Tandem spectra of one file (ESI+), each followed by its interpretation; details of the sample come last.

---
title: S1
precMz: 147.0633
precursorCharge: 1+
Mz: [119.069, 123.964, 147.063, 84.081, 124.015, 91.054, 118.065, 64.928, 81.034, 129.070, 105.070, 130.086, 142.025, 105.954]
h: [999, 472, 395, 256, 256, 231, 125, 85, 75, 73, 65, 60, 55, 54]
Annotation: Losses from the precursor: CO to 119.069. The ion is C9H8NO+. The selected precursor is its M+1 isotope peak. Elutes at 52 s.

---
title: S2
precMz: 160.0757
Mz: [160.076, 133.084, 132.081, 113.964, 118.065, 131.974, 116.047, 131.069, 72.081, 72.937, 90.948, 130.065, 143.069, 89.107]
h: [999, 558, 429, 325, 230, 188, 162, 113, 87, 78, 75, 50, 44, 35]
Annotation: Losses from the precursor: CO to 132.081, C2H2O to 118.065. Likely Indole-3-acetaldehyde, O=CCc1c[nH]c2ccccc12 (C10H9NO, [M+H]+). Elutes at 53 s.

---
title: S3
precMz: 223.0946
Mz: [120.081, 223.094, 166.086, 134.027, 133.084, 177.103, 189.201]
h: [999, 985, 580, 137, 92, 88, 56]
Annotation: Low-mass fragments fit 166.086 C9H12NO2+, 120.081 C8H10N+. Often a marker: 120.081 (phenylalanine immonium); isomers are possible. Formula: undetermined. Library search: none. Elutes at 53 s.

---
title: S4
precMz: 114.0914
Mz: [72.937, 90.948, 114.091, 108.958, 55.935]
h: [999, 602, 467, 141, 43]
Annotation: Tentative composition C6H12NO+. Much of the strong signal is not assigned to this ion. Elutes at 54 s.

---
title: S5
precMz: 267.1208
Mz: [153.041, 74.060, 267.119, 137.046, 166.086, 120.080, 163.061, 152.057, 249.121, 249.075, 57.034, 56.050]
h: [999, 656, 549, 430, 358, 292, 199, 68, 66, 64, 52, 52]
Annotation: Low-mass fragments fit 137.046 C5H5N4O+, 120.080 C8H10N+, 74.060 C3H8NO+, 56.050 C3H6N+. Often a marker: 120.080 (phenylalanine immonium); isomers are possible. Tentative formulas, best first: C10H15N6O3+ (score 0.10, explains 81%). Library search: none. Elutes at 57 s.

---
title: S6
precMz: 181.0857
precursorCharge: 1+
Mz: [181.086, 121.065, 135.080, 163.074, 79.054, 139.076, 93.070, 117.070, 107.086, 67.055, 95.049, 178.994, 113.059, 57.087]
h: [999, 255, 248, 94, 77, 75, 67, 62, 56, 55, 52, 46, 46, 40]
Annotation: Losses from the precursor: H2O to 163.074, C2H2O to 139.076, C2H4O2 to 121.065, CH2O2 + H2O to 117.070. Low-mass fragments fit 139.076 C8H11O2+, 121.065 C8H9O+, 117.070 C9H9+, 93.070 C7H9+, 79.054 C6H7+. Formula: undetermined. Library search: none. Elutes at 57 s.

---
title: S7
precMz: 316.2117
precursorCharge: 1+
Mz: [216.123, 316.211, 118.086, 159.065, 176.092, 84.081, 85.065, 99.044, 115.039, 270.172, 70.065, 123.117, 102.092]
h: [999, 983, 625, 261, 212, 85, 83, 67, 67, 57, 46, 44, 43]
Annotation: [M+H]+ of C16H29NO5; best candidate, uncertain: COC(=O)CCC(=O)OCCN1C(C)(C)CC(O)CC1(C)C. Elutes at 61 s.
Chance of each structure for C16H29NO5 [M+H]+: COC(=O)CCC(=O)OCCN1C(C)(C)CC(O)CC1(C)C: 0.62; C=C(CC(=O)OC)OOCCN1C(C)(C)CC(O)CC1(C)C: 0.06; COC(=O)CCC(=O)OCCN1C(C)(C)CCC(O)C1(C)C: 0.03; not listed: 0.29

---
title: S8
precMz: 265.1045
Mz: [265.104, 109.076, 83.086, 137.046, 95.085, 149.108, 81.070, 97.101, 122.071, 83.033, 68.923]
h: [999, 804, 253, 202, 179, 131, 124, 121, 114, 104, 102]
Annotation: Low-mass fragments fit 149.108 C9H13N2+, 137.046 C5H5N4O+, 109.076 C6H9N2+, 95.085 C7H11+, 83.086 C6H11+. Tentative formulas, best first: C10H13N6O3+ (score 0.63, explains 77%). If right, neutral C10H12N6O3, [M+H]+. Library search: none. Elutes at 64 s.

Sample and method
Source given for the study: environmental samples
Mass spectrometer: Q Exactive
Preparation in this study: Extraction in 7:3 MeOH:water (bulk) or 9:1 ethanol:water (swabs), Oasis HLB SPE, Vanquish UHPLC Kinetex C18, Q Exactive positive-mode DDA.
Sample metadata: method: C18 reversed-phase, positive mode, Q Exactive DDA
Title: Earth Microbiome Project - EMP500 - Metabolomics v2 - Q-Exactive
